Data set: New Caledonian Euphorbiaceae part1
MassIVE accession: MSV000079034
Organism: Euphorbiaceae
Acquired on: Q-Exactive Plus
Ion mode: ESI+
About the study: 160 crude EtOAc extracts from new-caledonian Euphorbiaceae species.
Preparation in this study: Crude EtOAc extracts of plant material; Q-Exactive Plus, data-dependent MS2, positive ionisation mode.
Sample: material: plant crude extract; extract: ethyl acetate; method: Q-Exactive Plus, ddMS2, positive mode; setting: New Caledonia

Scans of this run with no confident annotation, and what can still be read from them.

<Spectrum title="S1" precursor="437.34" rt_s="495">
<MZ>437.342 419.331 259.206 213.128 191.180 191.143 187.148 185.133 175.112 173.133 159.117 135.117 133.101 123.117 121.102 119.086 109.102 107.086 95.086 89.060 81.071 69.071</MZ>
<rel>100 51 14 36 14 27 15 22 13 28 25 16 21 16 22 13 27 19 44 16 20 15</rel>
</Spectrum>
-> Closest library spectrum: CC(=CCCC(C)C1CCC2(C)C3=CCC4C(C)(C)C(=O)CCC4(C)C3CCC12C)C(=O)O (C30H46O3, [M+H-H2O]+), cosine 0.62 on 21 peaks; too weak to name it. Fragments with one fitting formula: 173.133 C13H17+, 159.117 C12H15+, 123.117 C9H15+, 119.086 C9H11+, 109.102 C8H13+, 107.086 C8H11+, 95.086 C7H11+, 89.060 C4H9O2+, 81.071 C6H9+, 69.071 C5H9+.

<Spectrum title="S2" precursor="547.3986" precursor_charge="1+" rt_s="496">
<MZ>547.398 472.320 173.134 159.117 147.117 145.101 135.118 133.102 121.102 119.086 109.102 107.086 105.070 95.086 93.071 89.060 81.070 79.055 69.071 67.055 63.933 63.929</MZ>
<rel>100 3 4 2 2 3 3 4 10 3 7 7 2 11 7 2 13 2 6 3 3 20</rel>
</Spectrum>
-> Fragments with one fitting formula: 173.134 C13H17+, 159.117 C12H15+, 147.117 C11H15+, 145.101 C11H13+, 119.086 C9H11+, 109.102 C8H13+, 107.086 C8H11+, 105.070 C8H9+, 95.086 C7H11+, 93.071 C7H9+, 89.060 C4H9O2+, 81.070 C6H9+, 79.055 C6H7+, 69.071 C5H9+, 67.055 C5H7+.

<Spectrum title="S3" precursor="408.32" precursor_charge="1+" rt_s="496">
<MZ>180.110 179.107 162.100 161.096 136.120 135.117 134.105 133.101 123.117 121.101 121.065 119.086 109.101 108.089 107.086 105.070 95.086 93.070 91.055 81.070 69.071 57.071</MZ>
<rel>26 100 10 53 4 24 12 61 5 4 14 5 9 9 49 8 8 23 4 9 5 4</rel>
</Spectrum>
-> Fragments with one fitting formula: 123.117 C9H15+, 121.065 C8H9O+, 119.086 C9H11+, 109.101 C8H13+, 107.086 C8H11+, 105.070 C8H9+, 95.086 C7H11+, 93.070 C7H9+, 81.070 C6H9+, 69.071 C5H9+.

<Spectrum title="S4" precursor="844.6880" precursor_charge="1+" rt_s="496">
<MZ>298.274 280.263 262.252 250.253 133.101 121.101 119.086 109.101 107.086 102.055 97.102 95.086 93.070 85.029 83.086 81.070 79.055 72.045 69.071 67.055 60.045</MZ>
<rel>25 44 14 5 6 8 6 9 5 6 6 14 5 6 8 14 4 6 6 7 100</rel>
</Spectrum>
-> Fragments with one fitting formula: 119.086 C9H11+, 109.101 C8H13+, 107.086 C8H11+, 102.055 C4H8NO2+, 97.102 C7H13+, 95.086 C7H11+, 85.029 C4H5O2+, 83.086 C6H11+, 81.070 C6H9+, 72.045 C3H6NO+, 69.071 C5H9+, 67.055 C5H7+, 60.045 C2H6NO+.

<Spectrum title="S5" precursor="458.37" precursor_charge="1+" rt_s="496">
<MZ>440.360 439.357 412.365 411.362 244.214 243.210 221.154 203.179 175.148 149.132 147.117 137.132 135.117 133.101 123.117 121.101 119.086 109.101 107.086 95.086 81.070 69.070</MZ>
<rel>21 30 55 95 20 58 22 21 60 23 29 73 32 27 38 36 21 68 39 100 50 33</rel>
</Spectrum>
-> Tentative composition C30H49O3+. What was isolated is the M+1 isotope of that ion.

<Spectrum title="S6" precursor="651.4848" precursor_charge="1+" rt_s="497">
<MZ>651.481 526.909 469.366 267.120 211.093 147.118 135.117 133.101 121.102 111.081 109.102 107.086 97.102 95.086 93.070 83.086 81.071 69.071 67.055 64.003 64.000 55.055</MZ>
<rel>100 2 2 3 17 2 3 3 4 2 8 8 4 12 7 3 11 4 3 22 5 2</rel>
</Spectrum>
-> Fragments with one fitting formula: 147.118 C11H15+, 111.081 C7H11O+, 109.102 C8H13+, 107.086 C8H11+, 97.102 C7H13+, 95.086 C7H11+, 93.070 C7H9+, 83.086 C6H11+, 81.071 C6H9+, 69.071 C5H9+, 67.055 C5H7+, 55.055 C4H7+.

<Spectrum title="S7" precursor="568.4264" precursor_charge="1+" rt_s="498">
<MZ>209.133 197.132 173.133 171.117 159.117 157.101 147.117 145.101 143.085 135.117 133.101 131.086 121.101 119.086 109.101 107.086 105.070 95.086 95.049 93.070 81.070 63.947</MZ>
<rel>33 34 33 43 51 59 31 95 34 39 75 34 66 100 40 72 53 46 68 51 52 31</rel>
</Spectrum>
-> Fragments with one fitting formula: 173.133 C13H17+, 171.117 C13H15+, 159.117 C12H15+, 157.101 C12H13+, 147.117 C11H15+, 145.101 C11H13+, 143.085 C11H11+, 131.086 C10H11+, 119.086 C9H11+, 109.101 C8H13+, 107.086 C8H11+, 105.070 C8H9+, 95.086 C7H11+, 95.049 C6H7O+, 93.070 C7H9+, 81.070 C6H9+.

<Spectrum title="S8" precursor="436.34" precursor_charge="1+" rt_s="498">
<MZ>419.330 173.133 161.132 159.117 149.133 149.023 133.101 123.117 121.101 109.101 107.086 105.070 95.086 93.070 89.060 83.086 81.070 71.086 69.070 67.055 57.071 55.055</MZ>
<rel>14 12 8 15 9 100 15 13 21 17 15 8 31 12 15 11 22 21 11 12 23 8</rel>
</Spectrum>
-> Fragments with one fitting formula: 173.133 C13H17+, 159.117 C12H15+, 149.133 C11H17+, 123.117 C9H15+, 109.101 C8H13+, 107.086 C8H11+, 105.070 C8H9+, 95.086 C7H11+, 93.070 C7H9+, 89.060 C4H9O2+, 83.086 C6H11+, 81.070 C6H9+, 71.086 C5H11+, 69.070 C5H9+, 67.055 C5H7+, 57.071 C4H9+, 55.055 C4H7+.

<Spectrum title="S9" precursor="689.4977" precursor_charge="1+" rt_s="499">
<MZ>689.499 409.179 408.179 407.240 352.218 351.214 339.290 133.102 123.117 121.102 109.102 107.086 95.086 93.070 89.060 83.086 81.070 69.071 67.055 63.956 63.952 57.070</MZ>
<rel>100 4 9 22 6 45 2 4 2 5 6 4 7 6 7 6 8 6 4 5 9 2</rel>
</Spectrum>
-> Fragments with one fitting formula: 123.117 C9H15+, 109.102 C8H13+, 107.086 C8H11+, 95.086 C7H11+, 93.070 C7H9+, 89.060 C4H9O2+, 83.086 C6H11+, 81.070 C6H9+, 69.071 C5H9+, 67.055 C5H7+, 57.070 C4H9+.

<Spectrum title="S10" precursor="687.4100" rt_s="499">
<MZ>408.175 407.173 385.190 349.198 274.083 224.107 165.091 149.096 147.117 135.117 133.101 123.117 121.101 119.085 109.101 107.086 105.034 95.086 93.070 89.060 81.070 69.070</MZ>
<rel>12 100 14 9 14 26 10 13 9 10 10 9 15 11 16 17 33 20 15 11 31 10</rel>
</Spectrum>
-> Fragments with one fitting formula: 147.117 C11H15+, 123.117 C9H15+, 119.085 C9H11+, 109.101 C8H13+, 107.086 C8H11+, 95.086 C7H11+, 93.070 C7H9+, 89.060 C4H9O2+, 81.070 C6H9+, 69.070 C5H9+.

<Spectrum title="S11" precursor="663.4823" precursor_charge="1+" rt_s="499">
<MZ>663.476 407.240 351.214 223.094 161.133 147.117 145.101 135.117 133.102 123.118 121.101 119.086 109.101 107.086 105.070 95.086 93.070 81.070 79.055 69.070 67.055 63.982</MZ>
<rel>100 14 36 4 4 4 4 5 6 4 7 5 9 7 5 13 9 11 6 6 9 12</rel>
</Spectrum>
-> Fragments with one fitting formula: 161.133 C12H17+, 147.117 C11H15+, 145.101 C11H13+, 123.118 C9H15+, 119.086 C9H11+, 109.101 C8H13+, 107.086 C8H11+, 105.070 C8H9+, 95.086 C7H11+, 93.070 C7H9+, 81.070 C6H9+, 79.055 C6H7+, 69.070 C5H9+, 67.055 C5H7+.

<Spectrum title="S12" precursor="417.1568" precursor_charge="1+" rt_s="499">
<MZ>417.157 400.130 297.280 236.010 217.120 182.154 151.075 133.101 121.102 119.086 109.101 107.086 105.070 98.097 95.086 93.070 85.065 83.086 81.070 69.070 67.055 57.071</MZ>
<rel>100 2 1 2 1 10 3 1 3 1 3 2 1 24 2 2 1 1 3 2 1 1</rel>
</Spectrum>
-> Fragments with one fitting formula: 119.086 C9H11+, 109.101 C8H13+, 107.086 C8H11+, 105.070 C8H9+, 98.097 C6H12N+, 95.086 C7H11+, 93.070 C7H9+, 83.086 C6H11+, 81.070 C6H9+, 69.070 C5H9+.

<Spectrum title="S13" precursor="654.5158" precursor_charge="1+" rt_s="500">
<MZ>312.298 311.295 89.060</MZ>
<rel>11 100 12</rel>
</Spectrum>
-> Fragments with one fitting formula: 89.060 C4H9O2+.

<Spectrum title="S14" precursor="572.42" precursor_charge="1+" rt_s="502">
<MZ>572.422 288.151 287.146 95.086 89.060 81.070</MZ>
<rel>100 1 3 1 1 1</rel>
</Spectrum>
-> Fragments with one fitting formula: 95.086 C7H11+, 89.060 C4H9O2+, 81.070 C6H9+.

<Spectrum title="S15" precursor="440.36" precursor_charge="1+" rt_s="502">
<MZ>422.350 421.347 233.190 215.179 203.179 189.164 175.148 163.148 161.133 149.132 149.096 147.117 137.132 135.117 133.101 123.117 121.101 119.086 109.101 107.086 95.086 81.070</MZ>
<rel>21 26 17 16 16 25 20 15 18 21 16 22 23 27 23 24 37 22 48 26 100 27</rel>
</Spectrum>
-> Likely formula C30H46O2 ([M+H]+, ion C30H47O2+). What was isolated is the M+1 isotope of that ion.

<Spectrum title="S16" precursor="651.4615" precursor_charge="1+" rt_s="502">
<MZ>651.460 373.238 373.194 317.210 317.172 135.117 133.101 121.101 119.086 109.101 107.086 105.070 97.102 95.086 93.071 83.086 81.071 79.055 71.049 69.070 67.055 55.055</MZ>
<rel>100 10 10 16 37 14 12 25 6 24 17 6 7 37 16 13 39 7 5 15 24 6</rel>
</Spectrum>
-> Fragments with one fitting formula: 119.086 C9H11+, 109.101 C8H13+, 107.086 C8H11+, 105.070 C8H9+, 97.102 C7H13+, 95.086 C7H11+, 93.071 C7H9+, 83.086 C6H11+, 81.071 C6H9+, 79.055 C6H7+, 71.049 C4H7O+, 69.070 C5H9+, 67.055 C5H7+, 55.055 C4H7+.

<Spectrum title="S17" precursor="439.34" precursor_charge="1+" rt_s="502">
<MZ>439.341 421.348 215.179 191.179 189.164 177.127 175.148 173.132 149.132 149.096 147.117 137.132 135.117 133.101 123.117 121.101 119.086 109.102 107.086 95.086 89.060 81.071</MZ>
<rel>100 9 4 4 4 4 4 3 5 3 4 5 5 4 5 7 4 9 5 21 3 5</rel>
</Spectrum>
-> Fragments with one fitting formula: 149.132 C11H17+, 147.117 C11H15+, 137.132 C10H17+, 123.117 C9H15+, 119.086 C9H11+, 109.102 C8H13+, 107.086 C8H11+, 95.086 C7H11+, 89.060 C4H9O2+, 81.071 C6H9+.

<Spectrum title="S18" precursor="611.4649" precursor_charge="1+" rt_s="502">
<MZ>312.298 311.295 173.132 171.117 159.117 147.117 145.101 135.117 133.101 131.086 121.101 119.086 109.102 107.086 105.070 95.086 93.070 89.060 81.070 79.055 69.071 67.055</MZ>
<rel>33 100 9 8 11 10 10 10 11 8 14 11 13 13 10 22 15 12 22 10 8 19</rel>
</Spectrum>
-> Fragments with one fitting formula: 173.132 C13H17+, 171.117 C13H15+, 159.117 C12H15+, 147.117 C11H15+, 145.101 C11H13+, 131.086 C10H11+, 119.086 C9H11+, 109.102 C8H13+, 107.086 C8H11+, 105.070 C8H9+, 95.086 C7H11+, 93.070 C7H9+, 89.060 C4H9O2+, 81.070 C6H9+, 79.055 C6H7+, 69.071 C5H9+, 67.055 C5H7+.

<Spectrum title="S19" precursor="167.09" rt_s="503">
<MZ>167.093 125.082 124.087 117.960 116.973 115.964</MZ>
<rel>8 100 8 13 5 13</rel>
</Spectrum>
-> Fragments with one fitting formula: 125.082 C5H9N4+.

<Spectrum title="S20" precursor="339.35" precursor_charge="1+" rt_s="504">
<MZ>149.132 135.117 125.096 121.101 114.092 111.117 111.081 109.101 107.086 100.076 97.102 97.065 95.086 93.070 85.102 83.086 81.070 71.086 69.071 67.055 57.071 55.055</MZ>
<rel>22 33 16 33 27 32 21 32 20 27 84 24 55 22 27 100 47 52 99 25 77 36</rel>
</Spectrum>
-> Fragments with one fitting formula: 125.096 C8H13O+, 114.092 C6H12NO+, 111.117 C8H15+, 111.081 C7H11O+, 109.101 C8H13+, 107.086 C8H11+, 100.076 C5H10NO+, 97.102 C7H13+, 97.065 C6H9O+, 95.086 C7H11+, 93.070 C7H9+, 85.102 C6H13+, 83.086 C6H11+, 81.070 C6H9+, 71.086 C5H11+, 69.071 C5H9+, 67.055 C5H7+, 57.071 C4H9+, 55.055 C4H7+.

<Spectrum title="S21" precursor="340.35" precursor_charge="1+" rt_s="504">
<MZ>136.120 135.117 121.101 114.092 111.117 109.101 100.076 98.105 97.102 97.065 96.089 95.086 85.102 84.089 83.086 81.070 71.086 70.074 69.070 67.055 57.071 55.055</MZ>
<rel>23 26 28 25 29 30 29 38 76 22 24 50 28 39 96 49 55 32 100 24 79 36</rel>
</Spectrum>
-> Fragments with one fitting formula: 114.092 C6H12NO+, 111.117 C8H15+, 109.101 C8H13+, 100.076 C5H10NO+, 97.102 C7H13+, 97.065 C6H9O+, 95.086 C7H11+, 85.102 C6H13+, 83.086 C6H11+, 81.070 C6H9+, 71.086 C5H11+, 69.070 C5H9+, 67.055 C5H7+, 57.071 C4H9+, 55.055 C4H7+.

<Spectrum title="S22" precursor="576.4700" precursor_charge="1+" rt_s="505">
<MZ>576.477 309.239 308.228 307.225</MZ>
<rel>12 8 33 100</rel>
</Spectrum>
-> Tentative composition C36H63O5+. What was isolated is the M+1 isotope of that ion.
